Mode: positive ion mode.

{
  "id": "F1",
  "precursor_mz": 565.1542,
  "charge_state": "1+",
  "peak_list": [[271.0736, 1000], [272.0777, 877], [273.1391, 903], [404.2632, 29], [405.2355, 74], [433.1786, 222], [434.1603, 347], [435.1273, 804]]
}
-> Tentative composition C26H29O14+. A better scan would help confirm this. Retention time: 45.8 min. Collision energy 35.

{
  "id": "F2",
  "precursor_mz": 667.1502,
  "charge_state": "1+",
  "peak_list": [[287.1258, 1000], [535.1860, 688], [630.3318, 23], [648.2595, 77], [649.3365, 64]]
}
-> Candidate ion formulas, none certain: C21H37N2O18P2+ (score 0.20, explains 61%). Retention time: 46.2 min. Collision energy 35.

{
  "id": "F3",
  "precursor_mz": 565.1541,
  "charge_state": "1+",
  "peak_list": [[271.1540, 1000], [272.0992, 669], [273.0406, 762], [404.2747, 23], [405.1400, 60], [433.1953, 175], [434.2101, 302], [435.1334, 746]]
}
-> The ion is C26H29O14+. A better scan would help confirm this. Much of the strong signal is not assigned to this ion. Retention time: 45.9 min. Collision energy 35.

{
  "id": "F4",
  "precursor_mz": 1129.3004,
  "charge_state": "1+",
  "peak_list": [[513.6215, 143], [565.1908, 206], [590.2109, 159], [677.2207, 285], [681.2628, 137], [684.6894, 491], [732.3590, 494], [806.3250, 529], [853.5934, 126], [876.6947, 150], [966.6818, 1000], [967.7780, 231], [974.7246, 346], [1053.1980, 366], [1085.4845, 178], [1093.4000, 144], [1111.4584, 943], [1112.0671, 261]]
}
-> Tentative composition C52H57O28+. This ion alone may not settle the call. Much of the strong signal is not assigned to this ion. Retention time: 45.8 min. Collision energy 35.

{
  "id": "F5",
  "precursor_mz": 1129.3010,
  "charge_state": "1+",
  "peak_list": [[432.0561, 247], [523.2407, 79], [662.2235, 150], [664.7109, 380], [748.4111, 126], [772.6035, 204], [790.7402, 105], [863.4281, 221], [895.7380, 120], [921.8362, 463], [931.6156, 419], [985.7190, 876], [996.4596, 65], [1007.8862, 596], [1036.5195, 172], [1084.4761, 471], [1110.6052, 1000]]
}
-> The ion is C52H57O28+. This ion alone may not settle the call. Much of the strong signal is not assigned to this ion. Retention time: 45.8 min. Collision energy 35.

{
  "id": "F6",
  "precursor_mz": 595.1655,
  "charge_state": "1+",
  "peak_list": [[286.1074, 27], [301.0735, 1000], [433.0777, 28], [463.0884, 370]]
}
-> Tentative composition C27H31O15+. A better scan would help confirm this. Retention time: 45.9 min. Collision energy 35.

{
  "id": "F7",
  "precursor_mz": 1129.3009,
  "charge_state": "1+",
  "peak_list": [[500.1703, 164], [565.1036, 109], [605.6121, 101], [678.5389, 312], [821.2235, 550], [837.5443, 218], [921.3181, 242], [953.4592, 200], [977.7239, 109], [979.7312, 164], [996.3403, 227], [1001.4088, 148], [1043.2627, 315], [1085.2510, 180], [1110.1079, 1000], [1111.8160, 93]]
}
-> Tentative composition C52H57O28+. This ion alone may not settle the call. Much of the strong signal is not assigned to this ion. Retention time: 45.8 min. Collision energy 35.

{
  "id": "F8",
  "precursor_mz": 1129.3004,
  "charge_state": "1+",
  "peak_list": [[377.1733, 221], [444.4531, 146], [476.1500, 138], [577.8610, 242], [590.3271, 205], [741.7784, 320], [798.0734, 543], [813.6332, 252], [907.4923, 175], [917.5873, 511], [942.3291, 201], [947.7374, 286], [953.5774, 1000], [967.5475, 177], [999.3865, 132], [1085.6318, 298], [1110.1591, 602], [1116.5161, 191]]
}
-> Tentative composition C52H57O28+. This ion alone may not settle the call. Much of the strong signal is not assigned to this ion. Retention time: 45.8 min. Collision energy 35.

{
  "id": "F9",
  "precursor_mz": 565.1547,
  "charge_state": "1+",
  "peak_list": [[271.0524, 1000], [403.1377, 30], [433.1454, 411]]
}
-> Tentative composition C26H29O14+. A better scan would help confirm this. Retention time: 46.3 min. Collision energy 35.

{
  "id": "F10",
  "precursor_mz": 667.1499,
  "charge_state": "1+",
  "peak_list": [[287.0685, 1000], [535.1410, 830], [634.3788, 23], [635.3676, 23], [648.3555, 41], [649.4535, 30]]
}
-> Candidate ion formulas, none certain: C27H32NaO18+ (score 0.09, explains 65%). Retention time: 46.2 min. Collision energy 35.

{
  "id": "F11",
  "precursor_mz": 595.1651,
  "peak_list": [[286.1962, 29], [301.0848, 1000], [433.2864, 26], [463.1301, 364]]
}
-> The ion is C27H31O15+. A better scan would help confirm this. Retention time: 45.9 min. Collision energy 35.
Fragment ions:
301.0848 = C20H13O3+
Chance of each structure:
Peonidin 3-O-sambubioside, COc1cc(-c2[o+]c3cc(O)cc(O)c3cc2OC2OC(CO)C(O)C(O)C2OC2OCC(O)C(O)C2O)ccc1O as [M]+ (4%)
COc1cc(-c2[o+]c3cc(O)cc(O)c3cc2OC2OC(CO)C(OC3OC(CO)C(O)C3O)C(O)C2O)ccc1O as [M]+ (4%)
COc1ccc(-c2cc(=O)c3c(O)cc(OC4OC(CO)C(OC5OCC(O)C(O)C5O)C(O)C4O)cc3o2)cc1O as [M+H]+ (3%)
not listed (89%)

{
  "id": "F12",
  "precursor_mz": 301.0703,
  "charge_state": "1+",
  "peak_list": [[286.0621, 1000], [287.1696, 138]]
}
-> The ion is C16H13O6+. A better scan would help confirm this. Much of the strong signal is not assigned to this ion. Retention time: 46.1 min. Collision energy 35.

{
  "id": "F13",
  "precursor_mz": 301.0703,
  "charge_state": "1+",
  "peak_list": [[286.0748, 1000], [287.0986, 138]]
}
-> The ion is C16H13O6+. A better scan would help confirm this. Much of the strong signal is not assigned to this ion. Retention time: 46.0 min. Collision energy 35.

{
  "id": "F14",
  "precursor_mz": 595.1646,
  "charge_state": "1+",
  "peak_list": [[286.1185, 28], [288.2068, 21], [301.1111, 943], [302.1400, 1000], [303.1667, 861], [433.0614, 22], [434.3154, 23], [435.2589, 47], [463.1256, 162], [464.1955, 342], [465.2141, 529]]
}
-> Tentative composition C27H31O15+. A better scan would help confirm this. Much of the strong signal is not assigned to this ion. Retention time: 46.0 min. Collision energy 35.

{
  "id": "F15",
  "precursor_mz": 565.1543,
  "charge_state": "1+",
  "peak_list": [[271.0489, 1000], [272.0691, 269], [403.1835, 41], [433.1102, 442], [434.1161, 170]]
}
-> The ion is C26H29O14+. A better scan would help confirm this. Much of the strong signal is not assigned to this ion. Retention time: 45.8 min. Collision energy 35.

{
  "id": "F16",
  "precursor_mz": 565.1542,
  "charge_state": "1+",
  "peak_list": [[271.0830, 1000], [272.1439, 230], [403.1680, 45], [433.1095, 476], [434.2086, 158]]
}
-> Tentative composition C26H29O14+. A better scan would help confirm this. Retention time: 45.8 min. Collision energy 35.

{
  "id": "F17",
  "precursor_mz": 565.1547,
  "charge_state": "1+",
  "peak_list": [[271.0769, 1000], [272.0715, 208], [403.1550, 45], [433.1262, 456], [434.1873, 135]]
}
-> Tentative composition C26H29O14+. A better scan would help confirm this. Retention time: 46.3 min. Collision energy 35.

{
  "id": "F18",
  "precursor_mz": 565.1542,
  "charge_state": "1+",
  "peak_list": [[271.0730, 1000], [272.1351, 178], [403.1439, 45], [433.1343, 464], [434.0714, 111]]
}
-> Tentative composition C26H29O14+. A better scan would help confirm this. Retention time: 45.8 min. Collision energy 35.

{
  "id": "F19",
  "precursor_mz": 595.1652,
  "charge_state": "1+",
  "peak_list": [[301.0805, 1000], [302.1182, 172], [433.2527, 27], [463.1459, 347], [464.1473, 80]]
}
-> The ion is C27H31O15+. A better scan would help confirm this. Much of the strong signal is not assigned to this ion. Retention time: 45.9 min. Collision energy 35.

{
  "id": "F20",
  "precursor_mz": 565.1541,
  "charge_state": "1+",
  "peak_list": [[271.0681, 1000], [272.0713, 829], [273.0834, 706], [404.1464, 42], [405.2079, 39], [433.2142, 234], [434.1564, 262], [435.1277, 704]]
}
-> The ion is C26H29O14+. A better scan would help confirm this. Retention time: 45.9 min. Collision energy 35.

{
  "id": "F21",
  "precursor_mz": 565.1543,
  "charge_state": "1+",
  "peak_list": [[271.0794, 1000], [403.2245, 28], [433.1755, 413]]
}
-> Tentative composition C26H29O14+. A better scan would help confirm this. Retention time: 45.8 min. Collision energy 35.

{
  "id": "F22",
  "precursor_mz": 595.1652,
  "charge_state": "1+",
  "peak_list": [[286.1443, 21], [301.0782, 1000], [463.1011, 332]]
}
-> The ion is C27H31O15+. A better scan would help confirm this. Retention time: 45.9 min. Collision energy 35.

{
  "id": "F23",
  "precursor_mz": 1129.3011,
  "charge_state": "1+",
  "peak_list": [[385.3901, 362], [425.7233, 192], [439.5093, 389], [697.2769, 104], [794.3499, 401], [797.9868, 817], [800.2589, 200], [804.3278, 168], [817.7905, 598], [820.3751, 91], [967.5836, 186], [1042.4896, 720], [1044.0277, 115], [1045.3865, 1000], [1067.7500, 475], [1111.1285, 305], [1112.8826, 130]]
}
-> Tentative composition C52H57O28+. This ion alone may not settle the call. Much of the strong signal is not assigned to this ion. Retention time: 45.9 min. Collision energy 35.

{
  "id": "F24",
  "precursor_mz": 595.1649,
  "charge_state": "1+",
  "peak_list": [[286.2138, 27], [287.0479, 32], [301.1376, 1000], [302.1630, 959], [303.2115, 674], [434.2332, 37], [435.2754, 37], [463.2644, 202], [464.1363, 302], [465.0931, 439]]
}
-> Tentative composition C27H31O15+. A better scan would help confirm this. Much of the strong signal is not assigned to this ion. Retention time: 46.0 min. Collision energy 35.

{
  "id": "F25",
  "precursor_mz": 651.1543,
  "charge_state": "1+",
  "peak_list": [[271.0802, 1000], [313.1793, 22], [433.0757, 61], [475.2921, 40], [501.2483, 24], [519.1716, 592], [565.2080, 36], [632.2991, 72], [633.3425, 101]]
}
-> Candidate ion formulas, none certain: C27H32NaO17+ (score 0.42, explains 59%). Retention time: 46.3 min. Collision energy 35.

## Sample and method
Listed for the study as a whole: Petroselinum crispum, blank sample
Mass spectrometer: LTQ-FT (Thermo Fisher Scientific)
Sample metadata: treatment: cultivation shelf grown; cultivar: Paramount; tissue: shoot; organism: Petroselinum crispum
Dataset: LC-MS analysis of parsley
Repository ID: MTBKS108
